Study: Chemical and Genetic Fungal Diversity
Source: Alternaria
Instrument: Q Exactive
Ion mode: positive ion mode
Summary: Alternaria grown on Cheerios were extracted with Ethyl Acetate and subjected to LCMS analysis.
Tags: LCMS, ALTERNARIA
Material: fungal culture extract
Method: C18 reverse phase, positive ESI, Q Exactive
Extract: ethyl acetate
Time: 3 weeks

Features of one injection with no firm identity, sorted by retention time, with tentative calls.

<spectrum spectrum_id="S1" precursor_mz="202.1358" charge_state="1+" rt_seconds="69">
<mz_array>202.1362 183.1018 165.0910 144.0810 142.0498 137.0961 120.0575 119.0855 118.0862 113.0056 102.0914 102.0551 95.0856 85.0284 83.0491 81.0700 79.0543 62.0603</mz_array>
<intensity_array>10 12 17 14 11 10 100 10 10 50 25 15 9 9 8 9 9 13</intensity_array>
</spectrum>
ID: Low-mass fragments fit 144.0810 C10H10N+, 137.0961 C9H13O+, 119.0855 C9H11+, 95.0856 C7H11+, 81.0700 C6H9+, 79.0543 C6H7+.

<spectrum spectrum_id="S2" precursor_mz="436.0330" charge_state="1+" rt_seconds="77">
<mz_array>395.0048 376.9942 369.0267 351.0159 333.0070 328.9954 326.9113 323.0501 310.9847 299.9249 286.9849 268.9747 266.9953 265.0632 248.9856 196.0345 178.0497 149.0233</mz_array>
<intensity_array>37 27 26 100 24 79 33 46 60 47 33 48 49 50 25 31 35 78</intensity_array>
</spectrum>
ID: Not annotated.

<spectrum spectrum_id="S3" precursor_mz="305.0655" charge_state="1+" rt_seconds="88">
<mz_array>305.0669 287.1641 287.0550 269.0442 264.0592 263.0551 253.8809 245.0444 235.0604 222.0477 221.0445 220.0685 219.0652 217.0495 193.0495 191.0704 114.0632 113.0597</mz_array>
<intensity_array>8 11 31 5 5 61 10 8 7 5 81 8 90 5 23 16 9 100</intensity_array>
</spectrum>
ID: Ion formula C15H13O7+; adduct and structure open. Confidence 1.00.
Assigned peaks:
191.0704 C11H11O3+
193.0495 C10H9O4+
217.0495 C12H9O4+ loss of C3H4O3
219.0652 C12H11O4+ loss of C3H2O3
221.0445 C11H9O5+ loss of C4H4O2
235.0604 C12H11O5+ loss of C3H2O2
245.0444 C13H9O5+ loss of C2H4O2
263.0551 C13H11O6+ loss of C2H2O
269.0442 C15H9O5+ loss of 2 H2O
287.0550 C15H11O6+ loss of H2O
305.0669 C15H13O7+ (precursor)

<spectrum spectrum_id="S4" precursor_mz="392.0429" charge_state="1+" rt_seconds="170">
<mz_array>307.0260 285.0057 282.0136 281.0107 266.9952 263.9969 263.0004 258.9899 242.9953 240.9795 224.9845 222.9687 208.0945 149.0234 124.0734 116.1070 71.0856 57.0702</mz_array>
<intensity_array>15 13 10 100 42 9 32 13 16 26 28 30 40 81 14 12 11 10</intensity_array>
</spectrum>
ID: Mass differences fit C5H7NO3 to 263.0004. Low-mass fragments fit 116.1070 C6H14NO+, 71.0856 C5H11+, 57.0702 C4H9+.

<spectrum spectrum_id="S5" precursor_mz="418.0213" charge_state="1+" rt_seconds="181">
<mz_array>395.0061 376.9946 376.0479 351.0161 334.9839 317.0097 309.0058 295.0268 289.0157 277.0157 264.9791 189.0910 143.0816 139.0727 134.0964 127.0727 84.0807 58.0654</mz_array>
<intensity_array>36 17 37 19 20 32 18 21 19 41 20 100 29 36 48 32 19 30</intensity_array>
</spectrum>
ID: Low-mass fragments fit 143.0816 C6H11N2O2+, 134.0964 C9H12N+, 84.0807 C5H10N+, 58.0654 C3H8N+.

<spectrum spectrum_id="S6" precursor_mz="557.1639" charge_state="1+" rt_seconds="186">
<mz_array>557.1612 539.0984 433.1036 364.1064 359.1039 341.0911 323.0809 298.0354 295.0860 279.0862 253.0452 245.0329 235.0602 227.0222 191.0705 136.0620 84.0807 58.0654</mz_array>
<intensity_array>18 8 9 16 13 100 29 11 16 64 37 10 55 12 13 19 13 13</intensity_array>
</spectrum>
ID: The ion at 279.0862 would be the monomer if this is a proton-bound dimer. Low-mass fragments fit 136.0620 C5H6N5+, 84.0807 C5H10N+, 58.0654 C3H8N+.

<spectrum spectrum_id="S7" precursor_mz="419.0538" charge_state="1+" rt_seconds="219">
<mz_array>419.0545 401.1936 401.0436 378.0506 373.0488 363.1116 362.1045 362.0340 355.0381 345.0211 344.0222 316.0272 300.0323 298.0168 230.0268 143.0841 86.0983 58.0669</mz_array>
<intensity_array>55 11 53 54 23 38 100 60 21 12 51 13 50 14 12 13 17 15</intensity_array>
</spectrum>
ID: Mass differences fit H2O to 401.0436, CH2O2 to 373.0488, CH2O2 + H2O to 355.0381, C2H5NO2 to 344.0222.

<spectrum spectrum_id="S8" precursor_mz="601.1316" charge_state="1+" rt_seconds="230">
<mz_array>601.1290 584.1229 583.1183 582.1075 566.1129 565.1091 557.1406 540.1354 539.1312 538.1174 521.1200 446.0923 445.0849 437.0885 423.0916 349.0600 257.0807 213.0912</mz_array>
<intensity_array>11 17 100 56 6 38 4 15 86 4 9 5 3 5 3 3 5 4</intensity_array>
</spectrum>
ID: Likely formula C30H26O12 ([M+Na]+, ion C30H26NaO12+).

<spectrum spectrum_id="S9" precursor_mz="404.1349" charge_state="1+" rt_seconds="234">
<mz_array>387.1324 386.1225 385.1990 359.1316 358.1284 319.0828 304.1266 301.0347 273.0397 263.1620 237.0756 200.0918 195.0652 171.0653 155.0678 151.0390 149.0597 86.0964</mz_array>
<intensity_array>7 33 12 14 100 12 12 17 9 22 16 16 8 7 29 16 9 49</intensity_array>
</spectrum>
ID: Likely formula C20H21NO8 ([M+H]+, ion C20H22NO8+). Confidence 0.88.
Assigned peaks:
86.0964 C5H12N+
149.0597 C9H9O2+
151.0390 C8H7O3+
171.0653 C8H11O4+
195.0652 C10H11O4+
200.0918 C9H14NO4+
237.0756 C12H13O5+
273.0397 C14H9O6+
301.0347 C15H9O7+
358.1284 C19H20NO6+ loss of CH2O2
386.1225 C20H20NO7+ loss of H2O

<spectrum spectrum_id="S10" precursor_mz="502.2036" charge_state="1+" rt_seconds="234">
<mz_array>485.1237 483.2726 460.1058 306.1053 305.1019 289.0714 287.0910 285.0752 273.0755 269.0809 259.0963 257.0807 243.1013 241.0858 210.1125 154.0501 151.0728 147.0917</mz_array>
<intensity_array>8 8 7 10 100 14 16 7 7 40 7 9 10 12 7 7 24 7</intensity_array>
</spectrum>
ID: Low-mass fragments fit 154.0501 C7H8NO3+, 147.0917 C9H11N2+.

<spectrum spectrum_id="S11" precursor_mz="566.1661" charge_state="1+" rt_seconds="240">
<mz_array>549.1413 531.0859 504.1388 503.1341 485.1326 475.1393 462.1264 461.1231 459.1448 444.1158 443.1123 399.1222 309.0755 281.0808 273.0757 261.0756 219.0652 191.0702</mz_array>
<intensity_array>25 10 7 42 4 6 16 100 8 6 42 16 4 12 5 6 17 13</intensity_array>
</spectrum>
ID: Tentative composition C29H28NO11+. This ion alone may not settle the call. Confidence 0.89.
Assigned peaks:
191.0702 C11H11O3+
219.0652 C12H11O4+
261.0756 C14H13O5+
273.0757 C15H13O5+
281.0808 C17H13O4+
309.0755 C18H13O5+
399.1222 C25H19O5+
443.1123 C26H19O7+
459.1448 C27H23O7+
461.1231 C26H21O8+
475.1393 C27H23O8+ loss of C2H5NO3
503.1341 C28H23O9+ loss of CH5NO2

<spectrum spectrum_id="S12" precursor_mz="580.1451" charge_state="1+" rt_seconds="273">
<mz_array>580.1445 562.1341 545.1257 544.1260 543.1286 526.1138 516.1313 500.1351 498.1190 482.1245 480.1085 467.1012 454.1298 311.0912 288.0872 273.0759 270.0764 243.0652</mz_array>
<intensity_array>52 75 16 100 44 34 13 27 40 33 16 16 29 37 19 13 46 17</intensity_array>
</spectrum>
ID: Likely formula C29H25NO12 ([M+H]+, ion C29H26NO12+). Confidence 0.98.
Assigned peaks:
243.0652 C14H11O4+
270.0764 C15H12NO4+
273.0759 C15H13O5+
288.0872 C15H14NO5+
311.0912 C18H15O5+
454.1298 C27H20NO6+
467.1012 C27H17NO7+•
480.1085 C28H18NO7+
482.1245 C28H20NO7+ loss of CH6O5
498.1190 C28H20NO8+ loss of CH6O4
500.1351 C28H22NO8+ loss of CH4O4
526.1138 C29H20NO9+ loss of 3 H2O
562.1341 C29H24NO11+ loss of H2O
580.1445 C29H26NO12+ (precursor)

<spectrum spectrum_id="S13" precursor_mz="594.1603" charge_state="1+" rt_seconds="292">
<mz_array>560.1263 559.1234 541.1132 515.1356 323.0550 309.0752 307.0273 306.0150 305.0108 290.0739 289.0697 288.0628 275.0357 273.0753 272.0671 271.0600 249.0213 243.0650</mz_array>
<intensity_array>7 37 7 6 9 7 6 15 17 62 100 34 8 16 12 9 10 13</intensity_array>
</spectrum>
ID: Ion formula C30H28NO12+; adduct and structure open.

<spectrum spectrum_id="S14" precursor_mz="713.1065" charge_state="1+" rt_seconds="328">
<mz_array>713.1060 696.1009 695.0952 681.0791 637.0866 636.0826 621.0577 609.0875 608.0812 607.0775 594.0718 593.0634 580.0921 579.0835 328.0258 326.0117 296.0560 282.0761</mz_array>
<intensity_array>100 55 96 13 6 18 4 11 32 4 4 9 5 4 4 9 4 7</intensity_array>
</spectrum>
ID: Mass differences fit H2O to 695.0952, CH4O to 681.0791.

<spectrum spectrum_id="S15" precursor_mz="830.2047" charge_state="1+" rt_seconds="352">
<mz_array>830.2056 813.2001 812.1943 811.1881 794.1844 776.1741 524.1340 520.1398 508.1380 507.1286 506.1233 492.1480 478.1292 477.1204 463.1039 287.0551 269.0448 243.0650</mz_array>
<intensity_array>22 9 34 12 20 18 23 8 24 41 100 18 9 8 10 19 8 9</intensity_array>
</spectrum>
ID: Mass differences fit H2O to 812.1943, 2 H2O to 794.1844, 3 H2O to 776.1741.

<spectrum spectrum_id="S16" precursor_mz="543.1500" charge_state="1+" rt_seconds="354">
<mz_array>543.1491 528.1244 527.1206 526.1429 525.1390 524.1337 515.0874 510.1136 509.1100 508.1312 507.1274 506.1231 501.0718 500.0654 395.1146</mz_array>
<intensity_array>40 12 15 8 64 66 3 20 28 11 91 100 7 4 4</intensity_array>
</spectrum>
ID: Tentative composition C30H24NO9+. The selected precursor is its M+1 isotope peak. Confidence 0.68.

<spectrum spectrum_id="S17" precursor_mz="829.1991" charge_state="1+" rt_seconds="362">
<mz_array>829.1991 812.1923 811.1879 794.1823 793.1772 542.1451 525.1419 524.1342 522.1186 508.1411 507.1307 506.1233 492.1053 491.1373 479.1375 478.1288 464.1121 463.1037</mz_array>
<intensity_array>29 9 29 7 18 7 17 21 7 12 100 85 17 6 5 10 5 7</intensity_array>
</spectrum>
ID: Mass differences fit H2O to 811.1879, 2 H2O to 793.1772.

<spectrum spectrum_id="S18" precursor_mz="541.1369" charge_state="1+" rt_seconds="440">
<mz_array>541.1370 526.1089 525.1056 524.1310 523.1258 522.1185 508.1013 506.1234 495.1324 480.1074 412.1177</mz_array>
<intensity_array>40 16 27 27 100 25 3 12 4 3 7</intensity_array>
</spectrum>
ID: Mass differences fit H2O to 523.1258. Candidate ion formulas, none certain: C24H29O12S+, score 0.46; C31H22N2NaO6+, score 0.31; C27H26ClN2O8+, score 0.18.

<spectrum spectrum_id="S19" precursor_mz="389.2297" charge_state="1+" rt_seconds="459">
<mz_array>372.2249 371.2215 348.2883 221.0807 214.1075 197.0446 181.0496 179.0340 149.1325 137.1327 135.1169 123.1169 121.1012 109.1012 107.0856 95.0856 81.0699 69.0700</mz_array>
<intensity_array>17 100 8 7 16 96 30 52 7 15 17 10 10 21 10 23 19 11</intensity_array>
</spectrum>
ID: Tentative composition C21H34NaO5+. This ion alone may not settle the call. Confidence 0.77.
Assigned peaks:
69.0700 C5H9+
81.0699 C6H9+
95.0856 C7H11+
107.0856 C8H11+
109.1012 C8H13+
121.1012 C9H13+
123.1169 C9H15+
135.1169 C10H15+
137.1327 C10H17+
149.1325 C11H17+
179.0340 C9H7O4+
181.0496 C9H9O4+
197.0446 C9H9O5+
221.0807 C12H13O4+

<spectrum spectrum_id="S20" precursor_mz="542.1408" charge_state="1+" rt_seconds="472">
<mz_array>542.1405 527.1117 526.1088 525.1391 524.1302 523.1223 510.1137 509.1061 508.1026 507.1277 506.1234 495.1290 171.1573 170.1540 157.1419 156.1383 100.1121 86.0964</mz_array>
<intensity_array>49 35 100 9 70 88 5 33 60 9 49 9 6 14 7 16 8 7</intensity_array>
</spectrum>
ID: Mass differences fit H2O to 524.1302. Candidate ion formulas, none certain: C25H24N3O11+, score 0.65. The first would be C25H23N3O11 as [M+H]+. Under C25H24N3O11+: main product ions: 526.1088 C24H20N3O11+, 524.1302 C25H22N3O10+, 510.1137 C24H20N3O10+, 100.1121 C6H14N+, 86.0964 C5H12N+.

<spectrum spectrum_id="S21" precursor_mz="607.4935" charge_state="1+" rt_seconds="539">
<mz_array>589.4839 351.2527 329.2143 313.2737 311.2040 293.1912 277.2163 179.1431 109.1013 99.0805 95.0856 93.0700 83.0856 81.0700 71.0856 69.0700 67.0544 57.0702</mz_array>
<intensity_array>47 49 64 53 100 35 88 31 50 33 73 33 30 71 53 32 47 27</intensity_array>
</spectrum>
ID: Ion formula C37H67O6+; adduct and structure open. Likely class: Glycerolipids. Confidence 1.00.
Assigned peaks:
57.0702 C4H9+
67.0544 C5H7+
69.0700 C5H9+
71.0856 C5H11+
81.0700 C6H9+
83.0856 C6H11+
93.0700 C7H9+
95.0856 C7H11+
99.0805 C6H11O+
109.1013 C8H13+
179.1431 C12H19O+
277.2163 C18H29O2+
313.2737 C19H37O3+
351.2527 C21H35O4+
589.4839 C37H65O5+ loss of H2O

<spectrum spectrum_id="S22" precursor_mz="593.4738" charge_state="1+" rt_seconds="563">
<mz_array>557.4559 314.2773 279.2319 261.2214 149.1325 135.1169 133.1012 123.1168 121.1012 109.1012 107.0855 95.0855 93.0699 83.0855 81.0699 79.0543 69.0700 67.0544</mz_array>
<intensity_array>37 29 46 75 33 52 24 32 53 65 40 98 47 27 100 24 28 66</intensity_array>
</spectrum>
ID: Low-mass fragments fit 149.1325 C11H17+, 135.1169 C10H15+, 133.1012 C10H13+, 123.1168 C9H15+, 121.1012 C9H13+, 109.1012 C8H13+, 107.0855 C8H11+, 95.0855 C7H11+, 93.0699 C7H9+, 83.0855 C6H11+, 81.0699 C6H9+, 79.0543 C6H7+, 69.0700 C5H9+, 67.0544 C5H7+. Candidate ion formulas, none certain: C31H65N2O8+, score 0.15.
